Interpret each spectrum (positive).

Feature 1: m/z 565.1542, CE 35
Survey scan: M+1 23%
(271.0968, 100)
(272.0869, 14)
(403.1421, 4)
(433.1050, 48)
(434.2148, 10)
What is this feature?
Tentative composition C26H29O14+. A better scan would help confirm this. Estimated probability 0.77. Eluted at 45.7 min.
Peak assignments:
271.0968 = C16H15O4+
Ranked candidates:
Apiin, O=c1cc(-c2ccc(O)cc2)oc2cc(OC3OC(CO)C(O)C(O)C3OC3OCC(O)(CO)C3O)cc(O)c12 as [M+H]+ 30%
O=c1c(OC2OC(CO)C(O)C(O)C2OC2OCC(O)C(O)C2O)c(-c2ccccc2)oc2cc(O)cc(O)c12 as [M+H]+ 3%
Pelargonidin 3-lathyroside, OCC1OC(Oc2cc3c(O)cc(O)cc3[o+]c2-c2ccc(O)cc2)C(OC2OCC(O)C(O)C2O)C(O)C1O as [M]+ 3%
O=c1cc(-c2ccc(O)cc2)oc2cc(OC3OC(CO)C(OC4OCC(O)(CO)C4O)C(O)C3O)cc(O)c12 as [M+H]+ 3%
none of these 61%

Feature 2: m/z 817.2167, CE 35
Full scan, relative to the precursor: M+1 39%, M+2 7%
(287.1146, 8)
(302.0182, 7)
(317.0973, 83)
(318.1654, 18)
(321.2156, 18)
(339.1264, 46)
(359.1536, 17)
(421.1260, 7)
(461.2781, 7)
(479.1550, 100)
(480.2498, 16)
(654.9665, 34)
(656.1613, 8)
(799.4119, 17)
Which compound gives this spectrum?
Tentative composition C38H41O20+. A better scan would help confirm this. Estimated probability 0.78. Eluted at 44.6 min.
Peak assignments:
317.0973 = C24H13O+
359.1536 = C13H27O11+
479.1550 = C23H27O11+
480.2498 = C29H36O6+•

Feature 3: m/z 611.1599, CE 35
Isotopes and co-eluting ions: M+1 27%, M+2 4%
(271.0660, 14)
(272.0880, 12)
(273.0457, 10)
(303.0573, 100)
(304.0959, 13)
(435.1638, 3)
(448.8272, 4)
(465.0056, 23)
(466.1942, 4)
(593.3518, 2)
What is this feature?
Tentative composition C27H31O16+. A better scan would help confirm this. Estimated probability 0.81. Eluted at 42.1 min.
Peak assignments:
271.0660 = C8H15O10+
272.0880 = C12H16O7+•
273.0457 = C7H13O11+
303.0573 = C8H15O12+

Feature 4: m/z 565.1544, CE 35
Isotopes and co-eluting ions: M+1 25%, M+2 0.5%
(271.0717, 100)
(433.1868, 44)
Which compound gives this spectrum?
Composition C26H29O14+; not identified further. A better scan would help confirm this. Some main peaks are unassigned, so the spectrum may be mixed. Eluted at 46.2 min.

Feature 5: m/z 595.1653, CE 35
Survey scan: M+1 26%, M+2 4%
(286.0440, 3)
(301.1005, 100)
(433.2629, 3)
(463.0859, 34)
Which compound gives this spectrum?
Tentative composition C27H31O15+. Estimated probability 0.64. Eluted at 46.9 min.
Peak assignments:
301.1005 = C24H13+
463.0859 = C21H19O12+

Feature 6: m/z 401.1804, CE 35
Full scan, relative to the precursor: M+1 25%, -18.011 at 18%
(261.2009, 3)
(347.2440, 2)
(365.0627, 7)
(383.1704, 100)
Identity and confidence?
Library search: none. Formula candidates: C19H29O9+ (score 0.93, explains 53%). The first would be C19H28O9 as [M+H]+. Losses from the precursor: H2O to 383.1704. Eluted at 41.8 min.

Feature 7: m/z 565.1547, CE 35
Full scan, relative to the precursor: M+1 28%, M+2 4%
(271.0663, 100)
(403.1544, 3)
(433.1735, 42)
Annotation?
Tentative composition C26H29O14+. Estimated probability 0.68. Eluted at 46.8 min.
Peak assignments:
271.0663 = C8H15O10+
Ranked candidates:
Apiin, O=c1cc(-c2ccc(O)cc2)oc2cc(OC3OC(CO)C(O)C(O)C3OC3OCC(O)(CO)C3O)cc(O)c12 as [M+H]+ 30%
Pelargonidin 3-lathyroside, OCC1OC(Oc2cc3c(O)cc(O)cc3[o+]c2-c2ccc(O)cc2)C(OC2OCC(O)C(O)C2O)C(O)C1O as [M]+ 4%
none of these 66%

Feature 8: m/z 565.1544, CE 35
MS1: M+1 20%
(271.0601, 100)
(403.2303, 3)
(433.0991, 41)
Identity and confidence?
Tentative composition C26H29O14+. Estimated probability 0.89. Eluted at 45.7 min.
Peak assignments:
271.0601 = C15H11O5+
433.0991 = C17H21O13+
Ranked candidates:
Apiin, O=c1cc(-c2ccc(O)cc2)oc2cc(OC3OC(CO)C(O)C(O)C3OC3OCC(O)(CO)C3O)cc(O)c12 as [M+H]+ 26%
Pelargonidin 3-lathyroside, OCC1OC(Oc2cc3c(O)cc(O)cc3[o+]c2-c2ccc(O)cc2)C(OC2OCC(O)C(O)C2O)C(O)C1O as [M]+ 4%
none of these 70%

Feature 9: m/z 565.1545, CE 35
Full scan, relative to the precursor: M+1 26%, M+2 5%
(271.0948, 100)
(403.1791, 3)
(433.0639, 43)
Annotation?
Tentative composition C26H29O14+. A better scan would help confirm this. Eluted at 47.3 min.

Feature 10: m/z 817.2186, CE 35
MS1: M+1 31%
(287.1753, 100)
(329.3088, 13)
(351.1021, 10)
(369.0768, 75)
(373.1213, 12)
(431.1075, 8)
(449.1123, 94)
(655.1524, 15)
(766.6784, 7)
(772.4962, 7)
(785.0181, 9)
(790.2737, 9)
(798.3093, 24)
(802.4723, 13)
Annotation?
Tentative composition C38H41O20+. Estimated probability 0.57. Eluted at 44.3 min.
Peak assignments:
351.1021 = C24H15O3+
369.0768 = C23H13O5+
373.1213 = C27H17O2+
449.1123 = C14H25O16+
655.1524 = C28H31O18+
Ranked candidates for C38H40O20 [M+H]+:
COc1cc(C=CC(=O)OCC2OC(Oc3ccc(-c4oc5cc(O)cc(O)c5c(=O)c4OC4OC(CO)C(O)C(O)C4O)cc3)C(O)C(O)C2O)cc(OC)c1O 9%
7-O-(6-sinapoylglucosyl)isoorientin, COc1cc(C=CC(=O)OCC2OC(Oc3cc4oc(-c5ccc(O)c(O)c5)cc(=O)c4c(O)c3C3OC(CO)C(O)C(O)C3O)C(O)C(O)C2O)cc(OC)c1O 4%
COc1cc(C=CC(=O)OC2C(Oc3c(-c4ccc(OC5OC(CO)C(O)C(O)C5O)cc4)oc4cc(O)cc(O)c4c3=O)OC(CO)C(O)C2O)cc(OC)c1O 4%
none of these 83%

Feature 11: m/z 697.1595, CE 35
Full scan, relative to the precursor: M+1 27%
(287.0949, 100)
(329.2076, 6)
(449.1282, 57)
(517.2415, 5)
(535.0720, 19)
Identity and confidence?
Tentative composition C30H33O19+. A better scan would help confirm this. Eluted at 37.6 min.

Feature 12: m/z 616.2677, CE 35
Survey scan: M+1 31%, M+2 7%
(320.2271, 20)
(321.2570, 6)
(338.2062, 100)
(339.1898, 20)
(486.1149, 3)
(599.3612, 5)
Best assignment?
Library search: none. Formula candidates: C31H42N3O8S+ (score 0.12, explains 81%). Eluted at 46.9 min.

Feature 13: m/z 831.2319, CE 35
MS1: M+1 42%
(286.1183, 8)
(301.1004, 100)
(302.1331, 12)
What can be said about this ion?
Tentative composition C39H43O20+. A better scan would help confirm this. Estimated probability 0.70. Eluted at 37.7 min.
Peak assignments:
301.1004 = C24H13+
Ranked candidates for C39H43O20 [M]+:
Alatanin 2, COc1cc(-c2[o+]c3cc(O)cc(O)c3cc2OC2OC(COC3OC(CO)C(O)C(O)C3O)C(OC(=O)C=Cc3cc(OC)c(O)c(OC)c3)C(O)C2O)ccc1O 17%
none of these 83%

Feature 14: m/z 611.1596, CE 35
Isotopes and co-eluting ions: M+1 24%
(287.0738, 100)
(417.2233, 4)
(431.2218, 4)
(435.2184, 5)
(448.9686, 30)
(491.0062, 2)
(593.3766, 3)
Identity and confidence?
Tentative composition C27H31O16+. A better scan would help confirm this. Eluted at 41.4 min.

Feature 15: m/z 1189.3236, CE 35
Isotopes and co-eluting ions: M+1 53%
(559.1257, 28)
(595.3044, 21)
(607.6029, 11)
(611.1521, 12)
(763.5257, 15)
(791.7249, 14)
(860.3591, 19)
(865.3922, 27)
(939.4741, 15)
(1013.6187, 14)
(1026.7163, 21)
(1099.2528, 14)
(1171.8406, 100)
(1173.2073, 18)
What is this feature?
Tentative composition C54H61O30+. Some main peaks are unassigned, so the spectrum may be mixed. Eluted at 46.0 min.

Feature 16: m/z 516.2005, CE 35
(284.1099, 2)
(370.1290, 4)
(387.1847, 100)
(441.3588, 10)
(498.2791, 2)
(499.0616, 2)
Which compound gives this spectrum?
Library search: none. Formula candidates: C22H34N3O9S+ (score 0.12, explains 67%). The spectrum may be mixed. Eluted at 43.7 min.

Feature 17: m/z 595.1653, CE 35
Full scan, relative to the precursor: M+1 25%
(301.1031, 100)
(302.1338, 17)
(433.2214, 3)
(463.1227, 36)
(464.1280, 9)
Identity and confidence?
Tentative composition C27H31O15+. A better scan would help confirm this. Eluted at 45.9 min.

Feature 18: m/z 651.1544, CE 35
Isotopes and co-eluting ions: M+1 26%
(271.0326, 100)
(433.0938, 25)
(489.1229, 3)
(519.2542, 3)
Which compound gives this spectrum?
Composition C29H31O17+; not identified further. A better scan would help confirm this. Some main peaks are unassigned, so the spectrum may be mixed. Eluted at 46.8 min.

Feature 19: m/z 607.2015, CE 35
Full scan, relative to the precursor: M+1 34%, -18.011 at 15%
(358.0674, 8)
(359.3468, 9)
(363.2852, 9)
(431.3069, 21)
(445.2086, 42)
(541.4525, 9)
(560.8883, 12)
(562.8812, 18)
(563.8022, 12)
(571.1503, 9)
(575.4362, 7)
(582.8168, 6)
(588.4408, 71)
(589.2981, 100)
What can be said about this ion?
Tentative composition C29H35O14+. Some main peaks are unassigned, so the spectrum may be mixed. Eluted at 40.8 min.

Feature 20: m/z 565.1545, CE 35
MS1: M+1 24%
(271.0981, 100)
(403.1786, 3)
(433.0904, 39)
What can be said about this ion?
Composition C26H29O14+; not identified further. A better scan would help confirm this. Eluted at 46.3 min.

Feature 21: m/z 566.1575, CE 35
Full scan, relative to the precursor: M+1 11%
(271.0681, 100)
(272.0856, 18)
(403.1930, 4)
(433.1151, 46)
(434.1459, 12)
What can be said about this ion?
Composition C26H29O14+; not identified further. What was isolated is the M+1 isotope of that ion. Eluted at 46.9 min.

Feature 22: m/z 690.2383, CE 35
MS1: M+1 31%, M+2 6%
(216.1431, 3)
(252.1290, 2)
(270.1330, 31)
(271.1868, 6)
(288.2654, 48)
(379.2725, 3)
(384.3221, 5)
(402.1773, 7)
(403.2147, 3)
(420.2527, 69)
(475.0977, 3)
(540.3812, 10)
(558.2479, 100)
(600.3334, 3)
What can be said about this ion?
Tentatively Kynostatin-272, CSCC(NC(=O)COc1cccc2cnccc12)C(=O)NC(Cc1ccccc1)C(O)C(=O)N1CSCC1C(=O)NC(C)(C)C (C33H41N5O6S2, [M+Na]+). Estimated probability 0.58. Eluted at 43.4 min.

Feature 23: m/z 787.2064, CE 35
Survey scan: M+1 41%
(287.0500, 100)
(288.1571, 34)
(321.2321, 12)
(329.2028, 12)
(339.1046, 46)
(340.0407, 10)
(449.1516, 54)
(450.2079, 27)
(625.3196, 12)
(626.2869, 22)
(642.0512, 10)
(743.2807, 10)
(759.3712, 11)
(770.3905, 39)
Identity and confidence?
Tentative composition C37H39O19+. Eluted at 44.3 min.

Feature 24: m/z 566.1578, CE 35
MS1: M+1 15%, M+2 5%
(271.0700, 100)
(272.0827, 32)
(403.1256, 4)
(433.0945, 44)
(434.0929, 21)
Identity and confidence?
Composition C26H29O14+; not identified further. What was isolated is the M+1 isotope of that ion. Eluted at 46.3 min.

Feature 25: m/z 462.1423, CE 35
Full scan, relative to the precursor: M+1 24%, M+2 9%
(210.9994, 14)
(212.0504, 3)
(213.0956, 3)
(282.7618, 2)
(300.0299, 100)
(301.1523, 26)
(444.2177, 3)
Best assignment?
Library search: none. Formula candidates: C21H25N3O7P+ (score 0.23, explains 77%). Eluted at 38.6 min.

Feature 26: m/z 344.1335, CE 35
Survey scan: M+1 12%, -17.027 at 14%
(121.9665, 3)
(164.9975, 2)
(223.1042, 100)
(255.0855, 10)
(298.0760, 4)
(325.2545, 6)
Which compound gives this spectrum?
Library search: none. Formula candidates: C15H22NO8+ (score 0.50, explains 55%). Eluted at 42.1 min.

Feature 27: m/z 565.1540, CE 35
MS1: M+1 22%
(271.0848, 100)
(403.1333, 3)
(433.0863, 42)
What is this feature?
Tentative composition C26H29O14+. A better scan would help confirm this. Some main peaks are unassigned, so the spectrum may be mixed. Eluted at 45.7 min.

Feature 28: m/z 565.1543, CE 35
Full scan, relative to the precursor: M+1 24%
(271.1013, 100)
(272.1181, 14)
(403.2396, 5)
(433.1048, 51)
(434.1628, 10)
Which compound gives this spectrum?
Tentative composition C26H29O14+. A better scan would help confirm this. Estimated probability 0.89. Eluted at 45.2 min.
Peak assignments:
271.1013 = C9H19O9+
Ranked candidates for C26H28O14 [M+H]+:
Schaftoside, O=c1cc(-c2ccc(O)cc2)oc2c(C3OCC(O)C(O)C3O)c(O)c(C3OC(CO)C(O)C(O)C3O)c(O)c12 9%
CC(=O)OCC1OC(OC2=CC(=O)c3c(O)c(C)c(C)c(O)c3C2=O)C(OC(C)=O)C(OC(C)=O)C1OC(C)=O 3%
none of these 88%

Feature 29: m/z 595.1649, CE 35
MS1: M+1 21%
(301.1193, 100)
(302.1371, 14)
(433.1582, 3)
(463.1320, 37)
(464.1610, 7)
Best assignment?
Composition C27H31O15+; not identified further. A better scan would help confirm this. Eluted at 46.4 min.

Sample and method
Listed for the study as a whole: Petroselinum crispum, blank sample
MS platform: LTQ-FT (Thermo Fisher Scientific)
This injection: treatment: cultivation shelf grown; cultivar: Paramount; organism: Petroselinum crispum; tissue: shoot
Title: LC-MS analysis of parsley
